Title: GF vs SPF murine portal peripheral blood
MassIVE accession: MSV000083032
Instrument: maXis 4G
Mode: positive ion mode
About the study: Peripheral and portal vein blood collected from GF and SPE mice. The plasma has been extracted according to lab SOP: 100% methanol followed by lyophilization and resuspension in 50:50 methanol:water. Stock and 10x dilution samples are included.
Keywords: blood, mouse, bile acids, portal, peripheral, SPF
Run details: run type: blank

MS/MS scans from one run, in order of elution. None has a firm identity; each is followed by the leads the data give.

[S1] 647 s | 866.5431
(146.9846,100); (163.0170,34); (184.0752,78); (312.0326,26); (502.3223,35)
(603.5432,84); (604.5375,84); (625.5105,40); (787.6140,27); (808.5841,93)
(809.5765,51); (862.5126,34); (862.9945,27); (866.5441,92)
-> Not annotated.

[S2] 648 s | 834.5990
(86.0983,20); (146.9808,17); (184.0747,100) = C5H15NO4P+; (185.0759,7); (573.4891,7)
(625.5136,7); (647.5104,8); (648.4999,11) = C35H71NO7P+ (C13H14O lost); (649.5100,7); (650.5697,11)
(652.5988,11); (788.6150,7); (807.9842,7); (834.5989,28) = precursor
-> Ion C48H85NO8P+, likely [M+H]+ of C48H84NO8P; structure open. Class: Glycerophospholipids. Confidence 0.87.

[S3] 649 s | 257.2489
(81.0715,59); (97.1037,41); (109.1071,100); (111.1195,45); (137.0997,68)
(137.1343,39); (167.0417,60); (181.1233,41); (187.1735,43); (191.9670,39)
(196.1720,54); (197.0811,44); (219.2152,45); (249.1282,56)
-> Not annotated.

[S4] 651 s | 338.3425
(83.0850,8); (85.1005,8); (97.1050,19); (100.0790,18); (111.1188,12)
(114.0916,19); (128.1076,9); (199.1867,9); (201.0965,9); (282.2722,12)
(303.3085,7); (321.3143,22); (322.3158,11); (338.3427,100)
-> Tentative composition C22H44NO+.

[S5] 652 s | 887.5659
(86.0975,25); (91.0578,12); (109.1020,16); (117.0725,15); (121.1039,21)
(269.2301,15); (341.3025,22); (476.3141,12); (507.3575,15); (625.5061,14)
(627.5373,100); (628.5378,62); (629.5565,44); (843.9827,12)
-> Unknown.

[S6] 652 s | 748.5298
(119.0898,8); (125.0018,5) = C2H6O4P+; (184.0745,100) = C5H15NO4P+; (185.0769,7); (364.2604,5)
(385.2708,12); (386.2866,5); (604.5571,4); (607.5319,6); (608.5133,6)
(745.4055,4); (746.5729,6); (746.6243,6); (748.5290,12) = precursor
-> Tentative composition C43H75NO7P+. Class: Glycerophospholipids. Confidence 0.75.

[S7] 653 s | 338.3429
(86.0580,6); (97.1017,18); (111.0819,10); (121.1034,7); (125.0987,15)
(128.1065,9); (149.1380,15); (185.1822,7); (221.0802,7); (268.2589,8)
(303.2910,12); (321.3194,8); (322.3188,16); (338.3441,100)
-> Tentative composition C22H44NO+.

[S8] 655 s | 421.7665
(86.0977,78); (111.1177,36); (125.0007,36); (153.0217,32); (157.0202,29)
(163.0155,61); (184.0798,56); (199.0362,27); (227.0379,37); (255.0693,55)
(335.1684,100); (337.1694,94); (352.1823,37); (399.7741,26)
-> Not annotated.

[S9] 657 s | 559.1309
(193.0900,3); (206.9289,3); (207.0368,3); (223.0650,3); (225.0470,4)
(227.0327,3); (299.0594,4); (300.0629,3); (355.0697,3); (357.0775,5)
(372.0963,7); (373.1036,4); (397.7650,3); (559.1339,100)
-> Unassigned.

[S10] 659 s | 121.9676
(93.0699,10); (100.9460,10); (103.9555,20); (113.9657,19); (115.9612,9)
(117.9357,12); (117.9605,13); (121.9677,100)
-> Reads as inorganic or metal-containing ion. Confidence 0.80.

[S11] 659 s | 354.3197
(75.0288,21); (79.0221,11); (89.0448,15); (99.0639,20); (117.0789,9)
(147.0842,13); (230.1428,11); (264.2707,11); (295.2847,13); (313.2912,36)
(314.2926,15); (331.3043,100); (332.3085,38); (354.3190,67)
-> No confident match or formula.

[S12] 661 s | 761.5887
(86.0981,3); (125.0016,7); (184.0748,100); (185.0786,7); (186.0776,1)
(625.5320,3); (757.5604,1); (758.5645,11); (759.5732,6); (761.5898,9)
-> Probably PC 34:1, C42H82NO8P, as [M+H]+. What was isolated is the M+1 isotope of that ion. Confidence 0.87.

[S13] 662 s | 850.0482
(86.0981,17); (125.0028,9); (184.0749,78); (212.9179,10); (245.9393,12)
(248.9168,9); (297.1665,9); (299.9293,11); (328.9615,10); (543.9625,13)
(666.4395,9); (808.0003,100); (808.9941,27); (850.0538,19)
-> Unassigned.

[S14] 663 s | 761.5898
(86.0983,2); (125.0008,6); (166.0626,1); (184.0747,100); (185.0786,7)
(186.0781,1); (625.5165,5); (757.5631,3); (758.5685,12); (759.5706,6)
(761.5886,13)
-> Probably PC 34:1, C42H82NO8P, as [M+H]+. What was isolated is the M+1 isotope of that ion. Confidence 0.84.

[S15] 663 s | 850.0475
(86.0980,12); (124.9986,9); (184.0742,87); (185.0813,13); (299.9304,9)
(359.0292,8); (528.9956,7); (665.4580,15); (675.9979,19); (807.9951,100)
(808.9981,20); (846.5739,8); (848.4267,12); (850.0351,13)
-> Unknown.

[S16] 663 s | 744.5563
(119.0870,10) = C9H11+; (184.0747,100) = C5H15NO4P+; (264.2651,6); (319.1884,7); (338.2025,5)
(385.2698,13); (460.2766,5); (600.5007,8); (603.5272,27); (604.5396,19)
(607.5143,7); (741.4360,20); (742.4321,13); (744.5490,10)
-> Tentative composition C41H79NO8P+. Confidence 0.84.

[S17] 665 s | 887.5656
(95.0873,16) = C7H11+; (123.1179,14) = C9H15+; (163.1497,13) = C12H19+; (184.0737,24) = C9H12O4+•; (185.0813,13)
(283.0181,14) = C15H8O4P+; (341.3009,28); (502.3293,18); (627.5349,100); (628.5366,47)
(629.5505,99); (630.5491,48); (631.5580,11) = C37H75O7+; (885.5420,21)
-> Probably PI 38:4, C47H83O13P, as [M+H]+. Confidence 0.75.

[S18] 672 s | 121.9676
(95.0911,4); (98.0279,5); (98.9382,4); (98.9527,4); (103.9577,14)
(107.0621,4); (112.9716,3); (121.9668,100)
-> Reads as inorganic or metal-containing ion. A better scan would help confirm this. Confidence 0.70.

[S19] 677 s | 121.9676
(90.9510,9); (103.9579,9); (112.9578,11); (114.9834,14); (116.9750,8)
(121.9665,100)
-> Reads as inorganic or metal-containing ion. Confidence 0.65.

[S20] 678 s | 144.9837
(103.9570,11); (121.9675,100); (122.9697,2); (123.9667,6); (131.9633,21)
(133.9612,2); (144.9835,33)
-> Reads as chromium adduct ion (CrC2H7NO3+). A better scan would help confirm this. Confidence 0.76.

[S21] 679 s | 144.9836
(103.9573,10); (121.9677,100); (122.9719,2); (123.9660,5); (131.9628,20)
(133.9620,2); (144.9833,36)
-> Reads as chromium adduct ion (CrC2H7NO3+). A better scan would help confirm this. Confidence 0.77.

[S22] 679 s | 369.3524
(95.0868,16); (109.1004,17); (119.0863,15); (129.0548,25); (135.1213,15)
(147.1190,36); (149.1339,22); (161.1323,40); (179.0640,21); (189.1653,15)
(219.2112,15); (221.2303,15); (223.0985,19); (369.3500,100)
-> Unknown.

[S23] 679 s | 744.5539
(126.0541,8); (138.0592,10); (184.0746,100) = C5H15NO4P+; (185.0771,20); (186.0774,8)
(204.0873,19) = C8H14NO5+; (264.2678,24); (337.2076,10) = C22H27NO2+•; (413.7781,8); (603.5405,30) = C39H71O4+ (C2H8NO4P lost)
(604.5336,9) = C38H70NO4+ (C3H9O4P lost); (630.6400,9); (741.4347,31); (742.4475,8)
-> Tentative composition C41H79NO8P+. Class: Glycerophospholipids. Confidence 0.83.

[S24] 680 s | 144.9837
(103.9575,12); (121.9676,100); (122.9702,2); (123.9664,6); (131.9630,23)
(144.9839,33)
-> Reads as chromium adduct ion (CrC2H7NO3+). A better scan would help confirm this. Confidence 0.76.

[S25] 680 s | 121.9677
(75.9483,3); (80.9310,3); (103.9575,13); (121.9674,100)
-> Reads as inorganic or metal-containing ion. A better scan would help confirm this. Confidence 0.78.

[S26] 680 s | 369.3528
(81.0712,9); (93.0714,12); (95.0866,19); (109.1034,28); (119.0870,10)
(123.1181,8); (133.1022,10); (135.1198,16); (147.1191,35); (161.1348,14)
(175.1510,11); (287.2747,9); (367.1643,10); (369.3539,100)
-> Tentative composition C27H45+.

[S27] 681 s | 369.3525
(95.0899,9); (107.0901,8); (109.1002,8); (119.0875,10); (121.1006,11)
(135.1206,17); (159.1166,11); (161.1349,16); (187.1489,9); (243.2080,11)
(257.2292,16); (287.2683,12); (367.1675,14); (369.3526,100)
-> Composition C27H45+; not identified further.

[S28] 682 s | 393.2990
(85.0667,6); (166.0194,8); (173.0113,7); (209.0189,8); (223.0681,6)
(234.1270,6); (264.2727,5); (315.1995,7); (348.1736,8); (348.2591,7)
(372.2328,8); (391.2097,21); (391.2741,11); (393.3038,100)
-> Tentative composition C24H41O4+. A better scan would help confirm this.

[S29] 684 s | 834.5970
(86.0976,11) = C5H12N+; (124.9983,5); (146.9818,8); (184.0748,100) = C5H15NO4P+; (185.0770,19)
(502.3305,6) = C26H49NO6P+; (515.4091,5); (603.5329,6); (632.2670,5); (786.6064,5)
(808.5673,6); (831.5731,5); (832.5909,24); (834.5948,21)
-> Ion C48H85NO8P+, likely [M+H]+ of C48H84NO8P; structure open. Confidence 0.75.
